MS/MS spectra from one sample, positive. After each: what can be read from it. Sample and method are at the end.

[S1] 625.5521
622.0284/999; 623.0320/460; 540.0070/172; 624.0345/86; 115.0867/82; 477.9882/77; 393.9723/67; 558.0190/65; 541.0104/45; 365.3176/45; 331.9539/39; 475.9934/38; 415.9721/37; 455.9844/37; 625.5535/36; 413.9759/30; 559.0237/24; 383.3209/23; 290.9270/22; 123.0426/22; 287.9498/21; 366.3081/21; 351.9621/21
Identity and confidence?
Ion formula C37H73N2O5+; adduct and structure open. Some main peaks are unassigned, so the spectrum may be mixed. Retention time: 426 s.

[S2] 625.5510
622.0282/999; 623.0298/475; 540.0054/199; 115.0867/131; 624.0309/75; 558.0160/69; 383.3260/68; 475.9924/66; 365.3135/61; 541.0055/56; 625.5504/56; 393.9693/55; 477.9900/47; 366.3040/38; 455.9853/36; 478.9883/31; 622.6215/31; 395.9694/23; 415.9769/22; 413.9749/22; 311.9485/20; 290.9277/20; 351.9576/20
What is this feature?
Ion formula C37H73N2O5+; adduct and structure open. Some main peaks are unassigned, so the spectrum may be mixed. Retention time: 458 s.

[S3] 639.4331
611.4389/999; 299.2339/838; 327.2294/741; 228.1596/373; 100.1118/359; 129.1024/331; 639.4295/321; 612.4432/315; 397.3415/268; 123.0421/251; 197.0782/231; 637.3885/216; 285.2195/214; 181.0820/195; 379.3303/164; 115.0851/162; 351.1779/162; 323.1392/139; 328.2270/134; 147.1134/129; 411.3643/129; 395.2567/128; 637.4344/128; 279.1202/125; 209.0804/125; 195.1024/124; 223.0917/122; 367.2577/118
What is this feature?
Likely formula C33H58N4O8 ([M+H]+, ion C33H59N4O8+). Likely class: Peptidomimetics. Retention time: 449 s.
Structure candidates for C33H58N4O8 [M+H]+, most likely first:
30% CC(C)CC1NC(=O)C(C(C)C)NC(=O)CC(C)COC(=O)C(CC(C)C)N(C)C(=O)C(C(C)C)NC(=O)C(C(C)C)OC1=O
30% Sporidesmolide-I, CC(C)CC1N=C(O)C(C(C)C)N=C(O)C(C(C)C)OC(=O)C(CC(C)C)N(C)C(=O)C(C(C)C)N=C(O)C(C(C)C)OC1=O
40% none of these
Peak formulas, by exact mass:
100.1118 C6H14N+
129.1024 C6H13N2O+
147.1134 C6H15N2O2+
228.1596 C12H22NO3+
279.1202 C13H17N3O4+•
285.2195 C18H27N3+•
299.2339 C16H31N2O3+
323.1392 C19H19N2O3+
327.2294 C20H29N3O+•
328.2270 C21H30NO2+
351.1779 C17H25N3O5+•
367.2577 C20H35N2O4+
379.3303 C23H43N2O2+
397.3415 C23H45N2O3+
611.4389 C32H59N4O7+
639.4295 precursor

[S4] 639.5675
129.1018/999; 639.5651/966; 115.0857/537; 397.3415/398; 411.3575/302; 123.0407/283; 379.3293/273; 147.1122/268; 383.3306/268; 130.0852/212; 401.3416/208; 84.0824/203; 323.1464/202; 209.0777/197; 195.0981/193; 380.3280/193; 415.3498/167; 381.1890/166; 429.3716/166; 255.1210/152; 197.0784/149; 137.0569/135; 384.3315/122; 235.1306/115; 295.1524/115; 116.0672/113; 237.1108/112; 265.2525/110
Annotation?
Best ion formula, uncertain: C38H75N2O5+. Retention time: 507 s.
Structure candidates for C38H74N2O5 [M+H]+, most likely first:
15% CCCCCCCCCCCCCCC(=O)OC(CCCCCCCCC)CCCCCCCC(=O)NC(CCCN)C(=O)O
8% CCCCCCCCCCCCCC(=O)OC(CCCCCCCCCC)CCCCCCCC(=O)NC(CCCN)C(=O)O
77% none of these
Peak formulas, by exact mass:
115.0857 C5H11N2O+
129.1018 C6H13N2O+
130.0852 C6H12NO2+
147.1122 C6H15N2O2+
265.2525 C18H33O+
397.3415 C23H45N2O3+
411.3575 C24H47N2O3+
639.5651 precursor

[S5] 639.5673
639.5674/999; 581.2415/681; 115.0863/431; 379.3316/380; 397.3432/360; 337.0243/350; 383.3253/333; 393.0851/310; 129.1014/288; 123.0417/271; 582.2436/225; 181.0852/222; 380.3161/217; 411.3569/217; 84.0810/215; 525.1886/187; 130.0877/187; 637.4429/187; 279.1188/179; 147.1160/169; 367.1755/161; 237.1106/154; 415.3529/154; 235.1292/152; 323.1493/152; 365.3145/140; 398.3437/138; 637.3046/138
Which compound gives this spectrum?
Low-mass fragments fit 115.0863 C5H11N2O+, 84.0810 C5H10N+. Commonly read as 84.0810 (lysine or pipecolate immonium), though other structures fit. No formula scored well. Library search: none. Retention time: 485 s.

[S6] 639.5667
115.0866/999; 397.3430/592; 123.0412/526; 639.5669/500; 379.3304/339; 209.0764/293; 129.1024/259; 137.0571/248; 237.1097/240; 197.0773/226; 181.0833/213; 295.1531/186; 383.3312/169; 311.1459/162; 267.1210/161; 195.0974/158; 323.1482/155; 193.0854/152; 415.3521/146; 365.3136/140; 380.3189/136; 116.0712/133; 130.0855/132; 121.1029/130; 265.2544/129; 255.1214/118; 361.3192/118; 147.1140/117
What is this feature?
Best ion formula, uncertain: C38H75N2O5+. Retention time: 554 s.

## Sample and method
Organism: Ceratotherium simum simum
MS platform: maXis
Preparation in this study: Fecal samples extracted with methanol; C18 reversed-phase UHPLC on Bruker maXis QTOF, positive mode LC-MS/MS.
Extract: methanol
Material: feces
Method: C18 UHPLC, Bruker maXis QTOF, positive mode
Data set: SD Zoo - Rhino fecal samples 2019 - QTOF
Tags: rhino, transition, fecal metabolome
MassIVE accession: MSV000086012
